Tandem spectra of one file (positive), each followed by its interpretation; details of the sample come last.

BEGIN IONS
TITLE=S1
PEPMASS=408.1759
245.1142 999 C10H17N2O5+ (loss of C9H9NO2)
136.0779 284
200.0912 211 C9H14NO4+
246.1169 184
248.0956 184 C16H12N2O+•
325.1268 143
311.1853 119
84.0797 118
182.0699 118
326.1245 110 C15H20NO7+ (loss of C4H6N2)
247.1128 102 C18H15O+ (loss of CH11N3O6)
120.0836 101
164.0699 96 C9H10NO2+
391.1528 92
101.0699 92
115.0898 92
187.1058 92
170.0805 88 C8H12NO3+
104.0530 84
132.0834 84
96.0449 80 C5H6NO+
116.0707 80 C5H10NO2+
197.0903 75
199.1065 75
103.0390 75 C4H7O3+
129.1006 75
188.1097 74
91.0587 72
END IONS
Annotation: C19H26N3O7+; most likely C19H25N3O7 as [M+H]+. No structure assigned. Confidence 0.82. RT = 1.9 min.
Candidates for C19H25N3O7 [M+H]+, with the chance of each: Tyr-Pro-Glu, NC(Cc1ccc(O)cc1)C(=O)N1CCCC1C(=O)NC(CCC(=O)O)C(=O)O: 15%; Tyr-Glu-Pro, NC(Cc1ccc(O)cc1)C(=O)NC(CCC(=O)O)C(=O)N1CCCC1C(=O)O: 4%; Glu-Tyr-Pro, NC(CCC(=O)O)C(=O)NC(Cc1ccc(O)cc1)C(=O)N1CCCC1C(=O)O: 4%; other: 77%

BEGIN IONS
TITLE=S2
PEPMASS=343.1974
155.0822 999 C7H11N2O2+ (loss of C8H16N2O3)
127.0863 666 C6H11N2O+
110.0731 361
129.1008 225
116.0694 171
157.0965 143 C7H13N2O2+ (loss of C8H14N2O3)
84.0834 108
113.0739 102
169.1336 95 C9H17N2O+ (loss of C6H10N2O4)
147.1134 90 C6H15N2O2+ (loss of C9H12N2O3)
86.0962 88 C5H12N+
183.1509 85
121.0838 83
120.0791 81
130.0833 67
128.0905 61
291.2086 61
109.0767 59 C6H9N2+
110.0184 57
104.0523 56
241.1050 56
237.1187 55 C7H17N4O5+ (loss of C8H10)
172.1069 53
283.1717 52
101.1073 51 C5H13N2+
195.1144 51
131.0870 50
136.9312 50
END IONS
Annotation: Tentative composition C15H27N4O5+. This scan alone may not settle the call. Confidence 0.75. RT = 1.9 min

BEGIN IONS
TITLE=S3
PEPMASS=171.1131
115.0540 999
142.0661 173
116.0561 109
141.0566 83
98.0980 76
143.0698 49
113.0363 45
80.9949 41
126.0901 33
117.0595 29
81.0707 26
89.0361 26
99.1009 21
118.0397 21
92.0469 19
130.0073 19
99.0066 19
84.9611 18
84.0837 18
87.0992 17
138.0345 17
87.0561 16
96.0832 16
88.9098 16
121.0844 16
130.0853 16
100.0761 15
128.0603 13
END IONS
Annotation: Tentative composition C8H15N2O2+. Much of the strong signal is not assigned to this ion. RT = 2.0 min

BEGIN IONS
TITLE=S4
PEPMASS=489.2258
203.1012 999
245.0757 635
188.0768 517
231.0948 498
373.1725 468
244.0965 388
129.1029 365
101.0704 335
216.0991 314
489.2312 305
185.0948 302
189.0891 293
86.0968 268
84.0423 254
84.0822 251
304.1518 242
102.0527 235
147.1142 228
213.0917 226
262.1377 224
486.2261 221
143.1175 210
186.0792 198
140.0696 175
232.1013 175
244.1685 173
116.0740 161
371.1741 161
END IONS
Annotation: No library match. No formula scored well. Small ions: 129.1029 C6H13N2O+, 101.0704 C4H9N2O+, 86.0968 C5H12N+. RT = 2.0 min

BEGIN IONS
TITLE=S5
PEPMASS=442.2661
230.1135 999 C9H16N3O4+
86.0970 180 C5H12N+
171.0773 172 C7H11N2O3+
242.1156 138
185.1699 134
188.0698 124 C11H10NO2+
231.1175 116
266.1558 106
215.1375 105
213.0862 104 C9H13N2O4+
181.0998 96
136.0732 94
357.1432 92
170.0435 84
147.0740 81
129.1037 80
200.0760 79
264.1230 78 C14H18NO4+ (loss of C6H18N4O2)
146.0578 77
214.0863 74 C13H12NO2+
351.1735 71
278.1234 70
245.1238 69 C9H17N4O4+ (loss of C11H19NO2)
415.2137 68
187.1116 66 C13H15O+
194.0941 66
354.1442 66
416.8846 66
END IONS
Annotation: Tentative composition C20H36N5O6+. Confidence 0.55. RT = 2.0 min

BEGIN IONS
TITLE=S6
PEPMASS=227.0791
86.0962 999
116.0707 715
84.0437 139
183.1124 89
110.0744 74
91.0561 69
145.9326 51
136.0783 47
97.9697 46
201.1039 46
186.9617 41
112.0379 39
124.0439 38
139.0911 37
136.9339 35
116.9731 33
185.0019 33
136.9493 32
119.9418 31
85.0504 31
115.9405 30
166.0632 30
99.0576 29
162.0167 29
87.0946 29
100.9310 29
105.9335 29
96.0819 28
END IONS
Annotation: Tentative composition C11H12N2NaO2+. This ion alone may not settle the call. RT = 2.0 min

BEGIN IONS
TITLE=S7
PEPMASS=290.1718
143.1178 999 C7H15N2O+ (loss of C5H9NO4)
129.1030 941 C6H13N2O+ (loss of C6H11NO4)
84.0817 901 C5H10N+
84.0454 646
86.0968 577 C5H12N+
189.1243 438 C8H17N2O3+ (loss of C4H7NO2)
132.1017 401 C6H14NO2+ (loss of C6H10N2O3)
110.0717 369 C5H8N3+ (loss of C7H16O5)
188.0714 314
131.0826 274
195.1080 253
240.1338 221 C11H18N3O3+ (loss of CH6O2)
83.0613 216 C4H7N2+
82.0662 208
130.1066 200
159.0962 182
251.1531 179
240.1004 174
115.0871 171 C5H11N2O+ (loss of C7H13NO4)
186.1002 166
234.0632 166
169.1353 158
215.1454 153
195.0218 150
113.0722 140
192.0263 140
128.0943 134
206.0951 127
END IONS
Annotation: C12H24N3O5+; most likely C12H23N3O5 as [M+H]+. No structure assigned. Confidence 0.78. RT = 2.1 min.
Candidates for C12H23N3O5 [M+H]+, with the chance of each: Thr-Gly-Leu, CC(C)CC(NC(=O)CNC(=O)C(N)C(C)O)C(=O)O: 7%; Thr-Gly-Ile, CCC(C)C(NC(=O)CNC(=O)C(N)C(C)O)C(=O)O: 6%; other: 87%

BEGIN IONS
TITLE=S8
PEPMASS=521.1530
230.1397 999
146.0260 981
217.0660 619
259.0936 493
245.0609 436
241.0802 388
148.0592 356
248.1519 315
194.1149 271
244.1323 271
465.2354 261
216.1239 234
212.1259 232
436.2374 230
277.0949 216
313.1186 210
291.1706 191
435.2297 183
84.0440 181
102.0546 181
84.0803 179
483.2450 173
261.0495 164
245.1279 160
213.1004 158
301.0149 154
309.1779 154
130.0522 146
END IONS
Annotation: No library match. No formula scored well. Small ions: 102.0546 C4H8NO2+, 84.0803 C5H10N+, 84.0440 C4H6NO+. RT = 2.1 min

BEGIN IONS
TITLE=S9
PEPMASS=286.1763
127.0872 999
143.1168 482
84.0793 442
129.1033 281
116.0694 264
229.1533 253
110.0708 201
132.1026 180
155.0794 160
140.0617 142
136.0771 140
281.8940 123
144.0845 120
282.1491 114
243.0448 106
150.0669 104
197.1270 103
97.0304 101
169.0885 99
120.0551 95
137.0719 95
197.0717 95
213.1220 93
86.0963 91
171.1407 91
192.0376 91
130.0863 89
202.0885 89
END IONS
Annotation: C13H24N3O4+; most likely C13H23N3O4 as [M+H]+. No structure assigned. RT = 2.1 min

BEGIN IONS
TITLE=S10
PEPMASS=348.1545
157.0983 999
205.1022 367 C16H13+ (loss of CH9N3O5)
101.0710 348 C4H9N2O+
84.0452 257 C4H6NO+
110.0711 253 C5H8N3+
156.0813 221 C11H10N+ (loss of C6H12N2O5)
116.0715 217 C5H10NO2+
102.0564 215
173.1289 215 C8H17N2O2+ (loss of C9H5NO3)
86.0947 199
201.1209 179
104.0518 165
120.0811 162 C8H10N+
146.0582 161
129.1035 145
258.1095 140 C10H16N3O5+ (loss of C7H6)
171.0783 120 C10H9N3+•
183.1081 115
188.1048 115
130.0657 106 C9H8N+
108.0439 98 C6H6NO+
132.1025 98 C6H14NO2+
230.1022 98 C10H16NO5+ (loss of C7H6N2)
302.1284 98
86.0568 94
132.0854 92
159.0914 92 C10H11N2+ (loss of C7H11NO5)
182.0599 92 C12H8NO+ (loss of C5H14N2O4)
END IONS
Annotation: C17H22N3O5+; most likely C17H21N3O5 as [M+H]+. No structure assigned. This scan alone may not settle the call. Confidence 0.74. RT = 2.1 min

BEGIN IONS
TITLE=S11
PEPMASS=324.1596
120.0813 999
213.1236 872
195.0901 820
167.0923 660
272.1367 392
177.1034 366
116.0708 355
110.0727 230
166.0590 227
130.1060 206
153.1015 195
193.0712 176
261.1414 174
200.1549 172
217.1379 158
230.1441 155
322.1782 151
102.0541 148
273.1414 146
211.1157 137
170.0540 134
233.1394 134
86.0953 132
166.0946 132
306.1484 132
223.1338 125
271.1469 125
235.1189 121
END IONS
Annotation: Tentative composition C20H22NO3+. Much of the strong signal is not assigned to this ion. RT = 2.1 min

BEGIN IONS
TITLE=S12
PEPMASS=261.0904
86.0975 999
195.0767 889 C9H11N2O3+ (loss of CH6OS)
84.0817 725 C5H10N+ (loss of C5H7NO4S)
110.0714 547
167.0824 481 C8H11N2O2+ (loss of C2H6O2S)
139.0487 247
102.0558 210 C4H8NO2+ (loss of C6H9NO2S)
154.9650 179
143.1175 176 C7H15N2O+ (loss of C3H2O3S)
129.1031 170 C6H13N2O+ (loss of C4H4O3S)
113.0747 168
84.0420 163
169.0647 152 C4H13N2O3S+ (loss of C6H4O)
129.0475 132 C5H9N2S+ (loss of C5H8O4)
112.0996 126
150.0556 119 C8H8NO2+ (loss of C2H9NO2S)
86.0668 117
116.0731 117
129.0668 115
243.1939 110
122.0617 108
185.0931 108 C8H13N2O3+ (loss of C2H4OS)
126.0654 106
168.0857 106
94.0651 101 C6H8N+ (loss of C4H9NO4S)
112.0614 101
216.1319 101
120.0805 95 C8H10N+ (loss of C2H7NO4S)
END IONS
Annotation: Tentative composition C10H17N2O4S+. This scan alone may not settle the call. Confidence 0.85. RT = 2.1 min

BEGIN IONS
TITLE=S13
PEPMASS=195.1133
135.0444 999 C8H7O2+ (loss of C2H8N2)
98.0597 703 C5H8NO+ (loss of C5H7NO)
195.1132 698 precursor
107.0492 382 C7H7O+ (loss of C3H8N2O)
120.0828 147
121.0865 140
112.0896 128
110.0698 113
84.0807 109 C5H10N+ (loss of C5H5NO2)
179.9108 95
133.0245 81
152.9358 78
112.0570 66
154.0836 66
103.0536 61 C8H7+ (loss of C2H8N2O2)
125.1104 61
130.0646 58 C9H8N+ (loss of CH7NO2)
157.0816 58
193.1120 55
136.0947 54
136.0432 52
125.0688 51
139.0845 48
151.0330 48
174.9912 47
123.0903 44
192.9805 39
134.8910 34
END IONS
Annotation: Ion formula C10H15N2O2+; adduct and structure open. This scan alone may not settle the call. Confidence 0.96. RT = 2.1 min

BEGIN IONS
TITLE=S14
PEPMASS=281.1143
120.0802 999 C8H10N+ (loss of C5H7NO5)
200.0721 259
166.0879 239
175.0853 191
172.0784 162
121.0838 152
91.0544 150 C7H7+ (loss of C6H10N2O5)
112.0221 112
131.0485 106 C9H7O+ (loss of C4H10N2O4)
130.0324 94
84.0829 86
88.0385 76 C3H6NO2+ (loss of C10H11NO3)
103.0508 69 C3H7N2O2+ (loss of C10H10O3)
190.0853 64 C11H12NO2+ (loss of C2H5NO3)
246.0741 58
86.0965 53 C5H12N+ (loss of C8H5NO5)
110.0699 47
149.0228 47 C8H5O3+ (loss of C5H12N2O2)
158.0291 44
132.0798 43 C9H10N+ (loss of C4H7NO5)
201.0741 41
152.1094 40
147.0922 39
129.1003 37
93.0688 35
112.0861 32
100.0801 31
207.0814 31
END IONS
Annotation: Tentatively Asp-Phe, NC(CC(=O)O)C(=O)NC(Cc1ccccc1)C(=O)O or a related isomer (C13H16N2O5, [M+H]+). Likely class: Carboxylic acids and derivatives. This scan alone may not settle the call. Confidence 0.52. RT = 2.2 min.
Candidates for C13H16N2O5 [M+H]+, with the chance of each: Asp-Phe, NC(CC(=O)O)C(=O)NC(Cc1ccccc1)C(=O)O: 52%; H-phe-asp-oh, NC(Cc1ccccc1)C(=O)NC(CC(=O)O)C(=O)O: 10%; other: 38%

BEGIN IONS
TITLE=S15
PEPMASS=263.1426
86.0969 999 C5H12N+ (loss of C6H11NO3S)
167.0810 296 C8H11N2O2+ (loss of C3H12OS)
104.0515 184
84.0805 179 C5H10N+ (loss of C6H13NO3S)
110.0710 170
84.0447 150 C4H6NO+ (loss of C7H17NO2S)
244.1661 122
129.1017 117 C6H13N2O+ (loss of C5H10O2S)
147.1129 107 C6H15N2O2+ (loss of C5H8OS)
130.0856 101 C6H12NO2+ (loss of C5H11NOS)
87.1003 96
139.0502 91 C6H7N2O2+ (loss of C5H16OS)
111.0556 81 C5H7N2O+ (loss of C6H16O2S)
157.1323 76
116.0696 68
196.0798 64 C10H14NOS+ (loss of CH9NO2)
120.0783 63
195.0762 57
165.0806 55
169.1346 52
100.0221 50 C4H6NS+ (loss of C7H17NO3)
107.0541 48
151.0922 47
218.0843 47 C9H16NO3S+ (loss of C2H7N)
227.1404 45
148.1157 45
98.0618 42
110.9748 40
END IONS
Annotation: C11H23N2O3S+; most likely C11H22N2O3S as [M+H]+. No structure assigned. Likely class: Carboxylic acids and derivatives. Confidence 0.78. RT = 2.2 min

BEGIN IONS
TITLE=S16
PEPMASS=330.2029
217.1193 999 C9H17N2O4+ (loss of C6H11NO)
86.0968 935 C5H12N+
84.0811 507 C5H10N+
187.1079 457 C8H15N2O3+ (loss of C7H13NO2)
185.1663 354
110.0700 295
102.0558 209 C4H8NO2+
142.0854 198 C7H12NO2+ (loss of C8H16N2O3)
229.1301 174
162.1029 167 C9H12N3+ (loss of C6H16O5)
219.1305 167
158.0940 165
126.0551 156 C6H8NO2+
144.0794 156
136.0603 155 C4H10NO4+ (loss of C11H18N2O)
83.0593 149
186.1272 148 C13H16N+ (loss of C2H12N2O5)
129.1012 146
198.1113 142 C10H16NO3+ (loss of C5H12N2O2)
127.0847 139
218.1299 135
172.0928 134
201.0902 127 C13H13O2+ (loss of C2H15N3O3)
155.0804 118
193.0888 118
239.0690 118
84.0454 109
156.0748 109
END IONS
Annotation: Tentative composition C15H28N3O5+. Confidence 0.56. RT = 2.2 min

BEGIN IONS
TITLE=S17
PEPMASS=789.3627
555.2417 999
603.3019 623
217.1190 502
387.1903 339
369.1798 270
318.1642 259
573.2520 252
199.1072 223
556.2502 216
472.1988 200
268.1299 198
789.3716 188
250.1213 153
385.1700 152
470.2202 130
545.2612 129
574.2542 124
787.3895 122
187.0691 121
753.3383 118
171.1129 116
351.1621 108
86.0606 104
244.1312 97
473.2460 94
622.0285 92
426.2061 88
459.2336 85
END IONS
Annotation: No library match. No formula scored well. Mass differences fit 2 H2O to 753.3383. Small ions: 86.0606 C4H8NO+. RT = 2.2 min

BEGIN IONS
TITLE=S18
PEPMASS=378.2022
136.0761 999 C8H10NO+
116.0712 287 C5H10NO2+
235.1440 160 C13H19N2O2+ (loss of C6H9NO3)
110.0707 109 C5H8N3+
221.1039 101 C12H15NO3+•
137.0798 97
129.1030 62 C6H13N2O+
86.0959 59 C5H12N+
169.1331 47 C9H17N2O+
120.0813 45 C8H10N+
84.0805 41 C5H10N+
279.1356 40
249.0991 39
117.0735 39
176.0821 31
119.0494 29
236.1465 29
91.0550 26
84.0447 22
159.0883 21
227.1053 19
102.0547 18
197.1303 18
233.1277 17
157.1003 16
263.1388 15
185.0926 15
170.0615 15
END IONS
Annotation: Likely Tyr-Val-Pro, CC(C)C(NC(=O)C(N)Cc1ccc(O)cc1)C(=O)N1CCCC1C(=O)O or a close isomer (C19H27N3O5, [M+H]+). Likely class: Carboxylic acids and derivatives. Confidence 0.76. RT = 2.3 min.
Candidates for C19H27N3O5 [M+H]+, with the chance of each: Tyr-Val-Pro, CC(C)C(NC(=O)C(N)Cc1ccc(O)cc1)C(=O)N1CCCC1C(=O)O: 76%; other: 24%

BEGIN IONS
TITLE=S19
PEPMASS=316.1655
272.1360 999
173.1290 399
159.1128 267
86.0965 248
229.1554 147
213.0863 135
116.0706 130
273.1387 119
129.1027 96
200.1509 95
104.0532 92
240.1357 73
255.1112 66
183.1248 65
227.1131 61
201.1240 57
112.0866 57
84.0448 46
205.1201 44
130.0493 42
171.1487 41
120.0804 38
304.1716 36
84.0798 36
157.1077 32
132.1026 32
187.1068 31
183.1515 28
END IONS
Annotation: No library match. No formula scored well. Small ions: 129.1027 C6H13N2O+, 116.0706 C5H10NO2+, 112.0866 C5H10N3+, 86.0965 C5H12N+. RT = 2.4 min

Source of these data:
Organism: Bacteroides cellulosilyticus
MS platform: maXis
Preparation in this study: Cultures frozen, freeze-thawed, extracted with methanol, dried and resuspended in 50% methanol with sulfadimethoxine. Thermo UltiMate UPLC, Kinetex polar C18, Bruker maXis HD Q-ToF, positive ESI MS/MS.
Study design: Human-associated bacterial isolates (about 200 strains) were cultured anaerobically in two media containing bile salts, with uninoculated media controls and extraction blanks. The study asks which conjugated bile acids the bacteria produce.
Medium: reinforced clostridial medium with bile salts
Material: bacterial culture
Strain: Bacteroides cellulosilyticus CL02T12C19
Extract: methanol
Time: 72 h anaerobic incubation
Method: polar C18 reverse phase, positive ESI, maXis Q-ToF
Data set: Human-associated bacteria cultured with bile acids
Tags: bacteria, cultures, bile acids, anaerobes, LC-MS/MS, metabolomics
